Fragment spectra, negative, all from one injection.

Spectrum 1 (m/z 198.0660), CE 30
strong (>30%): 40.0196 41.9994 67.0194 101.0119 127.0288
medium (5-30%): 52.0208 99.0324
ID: Formula candidates: C11H8N3O-, score 0.33. Low-mass fragments fit 40.0196 C2H2N-. Elutes at 70 s.

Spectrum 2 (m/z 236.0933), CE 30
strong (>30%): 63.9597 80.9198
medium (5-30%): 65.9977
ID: Ion formula probably C12H14NO4-. This ion alone may not settle the call. Much of the strong signal is not assigned to this ion. Elutes at 60 s.

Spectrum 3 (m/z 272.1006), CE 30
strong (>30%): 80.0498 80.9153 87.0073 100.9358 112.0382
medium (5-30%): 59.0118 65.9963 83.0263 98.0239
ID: Low-mass fragments fit 87.0073 C3H3O3-, 83.0263 C3H3N2O-. The spectrum may be mixed. Elutes at 68 s.

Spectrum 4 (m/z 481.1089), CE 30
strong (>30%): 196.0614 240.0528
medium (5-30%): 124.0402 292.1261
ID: The ion at 240.0528 would be the monomer if this is a proton-bound dimer. Elutes at 71 s.

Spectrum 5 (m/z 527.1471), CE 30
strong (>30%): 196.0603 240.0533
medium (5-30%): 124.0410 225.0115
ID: Formula candidates: C22H27N2O13-, score 0.09. The spectrum may be mixed. Elutes at 76 s.

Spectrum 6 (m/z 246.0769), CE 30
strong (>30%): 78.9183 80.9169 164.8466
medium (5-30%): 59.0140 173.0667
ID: Ion formula probably C13H12NO4-. This ion alone may not settle the call. Much of the strong signal is not assigned to this ion. Elutes at 57 s.

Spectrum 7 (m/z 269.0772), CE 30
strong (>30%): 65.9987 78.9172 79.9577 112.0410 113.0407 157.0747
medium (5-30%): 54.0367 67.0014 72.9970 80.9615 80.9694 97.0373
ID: Formula candidates: C11H13N2O6-, score 0.53. If C11H13N2O6-: fragments: 113.0407 C9H5-, 112.0410 C5H6NO2-, 65.9987 C3NO-. Neutral losses: C8H13NO5 to 65.9987. Elutes at 72 s.

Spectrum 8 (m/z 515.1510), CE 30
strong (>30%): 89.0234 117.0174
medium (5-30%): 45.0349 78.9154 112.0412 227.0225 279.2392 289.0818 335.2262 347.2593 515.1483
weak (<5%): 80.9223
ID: Low-mass fragments fit 112.0412 C5H6NO2-, 89.0234 C3H5O3-, 45.0349 C2H5O-. Elutes at 61 s.

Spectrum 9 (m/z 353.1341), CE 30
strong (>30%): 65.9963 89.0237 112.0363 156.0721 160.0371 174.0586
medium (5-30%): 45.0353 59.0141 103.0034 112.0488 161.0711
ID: Low-mass fragments fit 103.0034 C3H3O4-, 89.0237 C3H5O3-, 59.0141 C2H3O2-, 45.0353 C2H5O-. Elutes at 74 s.

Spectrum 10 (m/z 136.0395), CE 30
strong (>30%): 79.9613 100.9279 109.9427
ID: Ion formula probably C7H6NO2-. Much of the strong signal is not assigned to this ion. Elutes at 74 s.

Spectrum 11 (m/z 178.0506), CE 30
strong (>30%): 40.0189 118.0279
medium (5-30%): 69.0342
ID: Ion formula C9H8NO3-; adduct and structure open. Much of the strong signal is not assigned to this ion. Elutes at 71 s.

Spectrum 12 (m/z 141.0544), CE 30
strong (>30%): 59.0139 [C2H3O2-] 79.9571
medium (5-30%): 41.0026 [C2HO-] 44.9973 [CHO2-] 55.0173 [C3H3O-] 69.0013 94.9786
ID: C7H9O3-; most likely C7H10O3 as [M-H]-. No structure assigned. Elutes at 73 s.

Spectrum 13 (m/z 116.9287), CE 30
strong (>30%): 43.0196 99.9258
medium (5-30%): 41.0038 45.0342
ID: Unassigned. The spectrum may be mixed. Elutes at 63 s.

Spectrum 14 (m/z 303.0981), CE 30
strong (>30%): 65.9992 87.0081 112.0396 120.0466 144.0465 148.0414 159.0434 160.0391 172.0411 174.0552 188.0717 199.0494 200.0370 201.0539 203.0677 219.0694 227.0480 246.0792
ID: Formula candidates: C15H15N2O5-, score 0.67. Top candidate: [M-H]- of C15H16N2O5. If C15H15N2O5-: peaks explained: 246.0792 C13H12NO4-, 227.0480 C12H7N2O3-, 203.0677 C7H11N2O5-, 201.0539 C12H9O3-, 199.0494 C11H7N2O2-, 188.0717 C11H10NO2-, 174.0552 C10H8NO2-, 172.0411 C10H6NO2-, 160.0391 C9H6NO2-, 159.0434 C10H7O2-, 148.0414 C8H6NO2-, 144.0465 C9H6NO-, 120.0466 C7H6NO-, 112.0396 C5H6NO2-, 87.0081 C3H3O3-, 65.9992 C3NO-. Neutral losses: C5H7NO3 to 174.0552. Elutes at 57 s.

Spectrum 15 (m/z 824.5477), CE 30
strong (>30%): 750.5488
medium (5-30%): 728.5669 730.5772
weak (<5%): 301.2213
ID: Ion formula probably C45H79NO10P-. This ion alone may not settle the call. Elutes at 59 s.

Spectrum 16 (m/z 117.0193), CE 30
strong (>30%): 43.0193 [C2H3O-] 99.9260
medium (5-30%): 41.0037 [C2HO-] 45.0349 [C2H5O-]
ID: C4H5O4-; most likely C4H6O4 as [M-H]-. No structure assigned. Elutes at 69 s.
Candidates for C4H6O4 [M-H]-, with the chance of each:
- 2-ethoxy-2-oxoacetic acid, CCOC(=O)C(=O)O 0.36
- something else 0.64

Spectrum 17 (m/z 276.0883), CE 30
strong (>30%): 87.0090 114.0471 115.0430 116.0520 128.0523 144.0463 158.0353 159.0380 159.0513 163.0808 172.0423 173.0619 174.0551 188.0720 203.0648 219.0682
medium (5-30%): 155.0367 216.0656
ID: Neutral losses: C2H4O2 to 216.0656, C5H8O4 to 144.0463. Low-mass fragments fit 87.0090 C3H3O3-. Elutes at 68 s.

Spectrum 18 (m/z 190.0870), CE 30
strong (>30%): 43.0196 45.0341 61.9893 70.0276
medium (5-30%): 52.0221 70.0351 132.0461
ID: Low-mass fragments fit 45.0341 C2H5O-, 43.0196 C2H3O-. Elutes at 64 s.

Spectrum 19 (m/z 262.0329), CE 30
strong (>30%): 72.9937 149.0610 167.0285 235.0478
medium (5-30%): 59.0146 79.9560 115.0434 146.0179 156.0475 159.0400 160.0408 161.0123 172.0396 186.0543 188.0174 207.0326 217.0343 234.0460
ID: Ion formula C10H9NNaO6-; adduct and structure open. This ion alone may not settle the call. Much of the strong signal is not assigned to this ion. The spectrum may be mixed. Elutes at 76 s.

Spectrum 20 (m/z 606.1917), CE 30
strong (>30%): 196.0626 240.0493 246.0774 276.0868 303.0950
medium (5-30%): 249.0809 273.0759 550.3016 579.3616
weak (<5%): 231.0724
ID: Formula candidates: C20H37N3O16P-, score 0.16. Elutes at 75 s.

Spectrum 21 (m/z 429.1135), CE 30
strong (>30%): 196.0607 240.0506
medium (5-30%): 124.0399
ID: Formula candidates: C17H21N2O11-, score 0.65. Top candidate: [M-H]- of C17H22N2O11. If C17H21N2O11-: fragment formulas: 240.0506 C10H10NO6-, 196.0607 C9H10NO4-, 124.0399 C6H6NO2-. Elutes at 76 s.

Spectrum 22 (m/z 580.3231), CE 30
strong (>30%): 580.3203 [C27H51NO10P- (precursor)]
medium (5-30%): 152.9954 [C3H6O5P-] 283.2652 [C18H35O2-]
weak (<5%): 112.0406 [C5H6NO2-] 141.0516 153.0560 [C8H9O3-] 196.0556 248.0582 [C12H10NO5-] 296.0506 296.0667 [C13H15NO5P-] 437.2617
ID: Ion formula probably C27H51NO10P-. Elutes at 78 s.
Candidates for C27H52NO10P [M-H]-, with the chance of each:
- CCCCCCCCCCCCCCCCCC(=O)OCC(O)COP(=O)(O)OCC(NC(=O)CC)C(=O)O 0.07
- CCCCCCCCCCCCCCCCCC(=O)OCC(O)COP(=O)(O)OCCNC(=O)CCC(=O)O (in silico) 0.03
- something else 0.90

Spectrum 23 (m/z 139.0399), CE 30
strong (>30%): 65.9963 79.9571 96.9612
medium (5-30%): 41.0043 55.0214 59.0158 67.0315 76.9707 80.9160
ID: Ion formula probably C7H7O3-. Much of the strong signal is not assigned to this ion. Elutes at 67 s.

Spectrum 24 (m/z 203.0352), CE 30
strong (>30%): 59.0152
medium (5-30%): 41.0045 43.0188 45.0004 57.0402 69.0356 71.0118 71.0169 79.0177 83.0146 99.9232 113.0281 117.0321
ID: C11H7O4-; most likely C11H8O4 as [M-H]-. No structure assigned. The spectrum may be mixed. Elutes at 66 s.

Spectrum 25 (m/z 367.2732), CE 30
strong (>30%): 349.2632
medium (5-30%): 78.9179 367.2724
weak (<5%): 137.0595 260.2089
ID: Formula candidates: C19H35N4O3-, score 0.23. Neutral losses: H2O to 349.2632. The spectrum may be mixed. Elutes at 61 s.

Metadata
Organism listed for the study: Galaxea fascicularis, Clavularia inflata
MS platform: ABI Sciex 6600 TripleTOF
Material: whole coral holobiont
Treatment: control (27 °C)
Method: HILIC, negative mode
Time: 72 h
Run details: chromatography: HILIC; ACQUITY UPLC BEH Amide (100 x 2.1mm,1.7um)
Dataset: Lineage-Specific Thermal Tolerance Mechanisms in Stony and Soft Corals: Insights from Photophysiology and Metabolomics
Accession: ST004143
